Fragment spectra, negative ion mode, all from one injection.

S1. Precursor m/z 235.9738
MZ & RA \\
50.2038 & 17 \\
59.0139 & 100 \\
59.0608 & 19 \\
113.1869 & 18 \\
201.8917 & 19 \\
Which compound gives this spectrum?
Likely inorganic or metal-containing ion. A better scan would help confirm this. Confidence 0.78. RT = 10.7 min Collision energy 77.

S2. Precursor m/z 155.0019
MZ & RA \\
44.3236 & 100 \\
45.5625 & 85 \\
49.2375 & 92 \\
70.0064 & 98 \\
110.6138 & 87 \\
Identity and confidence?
Best ion formula, uncertain: C3H7O5S-. A better scan would help confirm this. Some main peaks are unassigned, so the spectrum may be mixed. RT = 10.8 min Collision energy 77.

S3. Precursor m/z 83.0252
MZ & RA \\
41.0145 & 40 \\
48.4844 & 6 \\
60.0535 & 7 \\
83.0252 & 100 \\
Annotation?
C3H3N2O-; most likely C3H4N2O as [M-H]-. No structure assigned. A better scan would help confirm this. Confidence 0.73. RT = 10.8 min Collision energy 77.

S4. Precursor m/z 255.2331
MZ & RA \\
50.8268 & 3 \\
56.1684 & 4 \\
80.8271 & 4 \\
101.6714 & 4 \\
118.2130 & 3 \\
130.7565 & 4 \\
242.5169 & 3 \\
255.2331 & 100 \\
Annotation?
The ion is C16H31O2-. A better scan would help confirm this. RT = 10.8 min Collision energy 77.

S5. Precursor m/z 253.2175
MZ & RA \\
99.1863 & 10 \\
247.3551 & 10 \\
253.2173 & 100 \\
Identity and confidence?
The ion is C16H29O2-. A better scan would help confirm this. RT = 10.8 min Collision energy 77.

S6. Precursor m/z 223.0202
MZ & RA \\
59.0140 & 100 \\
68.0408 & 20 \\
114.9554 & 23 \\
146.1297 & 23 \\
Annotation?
Reads as salt cluster ion (C6H9O6Na2-). A better scan would help confirm this. Confidence 0.95. RT = 10.8 min Collision energy 77.

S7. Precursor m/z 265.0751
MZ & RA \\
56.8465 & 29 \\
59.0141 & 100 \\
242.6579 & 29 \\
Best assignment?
C10H17O6S-; most likely C10H18O6S as [M-H]-. No structure assigned. A better scan would help confirm this. Confidence 0.70. RT = 10.8 min Collision energy 77.

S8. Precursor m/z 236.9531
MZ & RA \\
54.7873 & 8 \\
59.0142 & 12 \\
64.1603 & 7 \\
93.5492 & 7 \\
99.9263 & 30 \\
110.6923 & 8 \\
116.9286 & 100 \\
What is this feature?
Likely inorganic or metal-containing ion. A better scan would help confirm this. Confidence 0.78. RT = 10.8 min Collision energy 77.

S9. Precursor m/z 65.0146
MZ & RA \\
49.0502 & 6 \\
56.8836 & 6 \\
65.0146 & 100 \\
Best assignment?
The ion is C3HN2-. A better scan would help confirm this. RT = 10.8 min Collision energy 77.

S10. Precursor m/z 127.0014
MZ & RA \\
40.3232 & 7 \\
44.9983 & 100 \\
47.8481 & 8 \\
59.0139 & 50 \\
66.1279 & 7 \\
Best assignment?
Reads as salt cluster ion (C3H4O4Na-). Confidence 0.97. RT = 10.8 min Collision energy 77.

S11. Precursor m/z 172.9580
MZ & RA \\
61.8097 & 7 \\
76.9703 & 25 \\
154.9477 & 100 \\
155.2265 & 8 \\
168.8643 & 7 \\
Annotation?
Likely inorganic or metal-containing ion. A better scan would help confirm this. Confidence 0.78. RT = 10.8 min Collision energy 77.

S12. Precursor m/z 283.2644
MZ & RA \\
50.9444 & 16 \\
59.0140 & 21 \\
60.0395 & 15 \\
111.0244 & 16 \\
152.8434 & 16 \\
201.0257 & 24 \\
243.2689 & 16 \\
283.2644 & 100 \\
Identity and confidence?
C18H35O2-; most likely C18H36O2 as [M-H]-. No structure assigned. RT = 10.8 min Collision energy 77.

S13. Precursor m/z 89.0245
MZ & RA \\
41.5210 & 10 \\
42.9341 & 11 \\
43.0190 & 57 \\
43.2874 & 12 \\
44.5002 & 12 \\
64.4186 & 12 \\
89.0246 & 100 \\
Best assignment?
The ion is C3H5O3-. A better scan would help confirm this. RT = 10.8 min Collision energy 77.

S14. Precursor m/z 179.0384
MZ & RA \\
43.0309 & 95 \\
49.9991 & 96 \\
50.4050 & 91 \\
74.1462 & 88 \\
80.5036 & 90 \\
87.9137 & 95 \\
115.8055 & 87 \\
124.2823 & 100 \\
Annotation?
Best ion formula, uncertain: C6H11O4S-. This ion alone may not settle the call. Some main peaks are unassigned, so the spectrum may be mixed. RT = 10.8 min Collision energy 77.

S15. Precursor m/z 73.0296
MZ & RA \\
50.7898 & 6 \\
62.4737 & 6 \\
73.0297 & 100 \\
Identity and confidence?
The ion is C3H5O2-. A better scan would help confirm this. RT = 10.8 min Collision energy 77.

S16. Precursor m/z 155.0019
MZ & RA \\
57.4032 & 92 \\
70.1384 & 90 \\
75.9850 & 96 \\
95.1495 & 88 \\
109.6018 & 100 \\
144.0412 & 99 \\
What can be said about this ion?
Best ion formula, uncertain: C3H7O5S-. A better scan would help confirm this. Some main peaks are unassigned, so the spectrum may be mixed. RT = 10.8 min Collision energy 77.

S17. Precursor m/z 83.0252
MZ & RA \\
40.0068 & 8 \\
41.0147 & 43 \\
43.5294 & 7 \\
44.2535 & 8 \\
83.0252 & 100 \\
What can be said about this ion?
C3H3N2O-; most likely C3H4N2O as [M-H]-. No structure assigned. Confidence 0.98. RT = 10.8 min Collision energy 77.
Possible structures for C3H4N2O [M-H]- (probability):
N-cyanoacetamide, CC(=O)NC#N: 45%
none of these: 55%

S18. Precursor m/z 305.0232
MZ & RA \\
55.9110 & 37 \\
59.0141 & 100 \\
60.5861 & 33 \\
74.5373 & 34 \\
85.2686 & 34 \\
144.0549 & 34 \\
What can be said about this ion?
Reads as salt cluster ion (C8H12O8Na3-). A better scan would help confirm this. Confidence 0.95. RT = 10.8 min Collision energy 77.

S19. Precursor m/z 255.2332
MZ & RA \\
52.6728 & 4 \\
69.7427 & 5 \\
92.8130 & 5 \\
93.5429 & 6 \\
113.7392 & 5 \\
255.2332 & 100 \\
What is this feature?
The ion is C16H31O2-. A better scan would help confirm this. RT = 10.8 min Collision energy 77.

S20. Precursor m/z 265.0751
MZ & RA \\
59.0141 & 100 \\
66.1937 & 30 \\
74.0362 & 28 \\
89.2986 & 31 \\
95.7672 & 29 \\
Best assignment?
The ion is C10H17O6S-. A better scan would help confirm this. RT = 10.8 min Collision energy 77.

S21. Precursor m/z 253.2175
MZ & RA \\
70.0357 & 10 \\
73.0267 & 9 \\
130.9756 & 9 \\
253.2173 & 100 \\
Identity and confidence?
Best ion formula, uncertain: C16H29O2-. RT = 10.8 min Collision energy 77.

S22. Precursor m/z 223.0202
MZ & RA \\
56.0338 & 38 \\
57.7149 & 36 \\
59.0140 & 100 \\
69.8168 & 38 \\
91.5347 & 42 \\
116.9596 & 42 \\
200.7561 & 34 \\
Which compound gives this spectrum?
Reads as salt cluster ion (C6H9O6Na2-). A better scan would help confirm this. Confidence 0.95. RT = 10.8 min Collision energy 77.

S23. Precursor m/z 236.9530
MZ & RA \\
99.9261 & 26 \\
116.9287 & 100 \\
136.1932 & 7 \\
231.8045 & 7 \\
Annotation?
Likely inorganic or metal-containing ion. A better scan would help confirm this. Confidence 0.78. RT = 10.8 min Collision energy 77.

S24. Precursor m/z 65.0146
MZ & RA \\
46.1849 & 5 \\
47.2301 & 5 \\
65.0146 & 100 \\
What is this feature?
The ion is C3HN2-. A better scan would help confirm this. RT = 10.8 min Collision energy 77.

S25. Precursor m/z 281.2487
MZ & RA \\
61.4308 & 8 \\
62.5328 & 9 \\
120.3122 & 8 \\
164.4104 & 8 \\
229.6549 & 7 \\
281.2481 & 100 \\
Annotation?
The ion is C18H33O2-. A better scan would help confirm this. RT = 10.8 min Collision energy 77.

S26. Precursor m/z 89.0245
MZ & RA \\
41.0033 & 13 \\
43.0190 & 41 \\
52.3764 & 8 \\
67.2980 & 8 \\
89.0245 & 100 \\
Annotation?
The ion is C3H5O3-. Confidence 1.00. RT = 10.9 min Collision energy 77.

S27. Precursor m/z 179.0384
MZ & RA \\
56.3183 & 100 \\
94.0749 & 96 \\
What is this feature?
Best ion formula, uncertain: C6H11O4S-. This ion alone may not settle the call. Some main peaks are unassigned, so the spectrum may be mixed. RT = 10.9 min Collision energy 77.

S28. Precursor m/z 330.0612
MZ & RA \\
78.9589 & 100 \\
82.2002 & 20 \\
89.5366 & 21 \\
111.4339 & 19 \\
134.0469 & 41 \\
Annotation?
Likely Deoxyadenosine monophosphate, Nc1ncnc2c1ncn2C1CC(O)C(COP(=O)(O)O)O1 or a close isomer (C10H14N5O6P, [M-H]-). Confidence 0.78. RT = 10.9 min Collision energy 77.
Possible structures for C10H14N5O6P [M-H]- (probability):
Deoxyadenosine monophosphate, Nc1ncnc2c1ncn2C1CC(O)C(COP(=O)(O)O)O1: 22%
Nc1ncnc2c1ncn2C1CC(OP(=O)(O)O)C(CO)O1: 4%
none of these: 74%

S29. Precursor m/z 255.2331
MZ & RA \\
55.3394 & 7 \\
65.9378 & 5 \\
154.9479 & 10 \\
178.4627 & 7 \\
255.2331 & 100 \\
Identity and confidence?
The ion is C16H31O2-. A better scan would help confirm this. RT = 10.9 min Collision energy 77.

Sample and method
Instrument: Thermo Orbitrap Exploris 240
Run type: pooled QC
Sample metadata: material: Bacterial cells
Title: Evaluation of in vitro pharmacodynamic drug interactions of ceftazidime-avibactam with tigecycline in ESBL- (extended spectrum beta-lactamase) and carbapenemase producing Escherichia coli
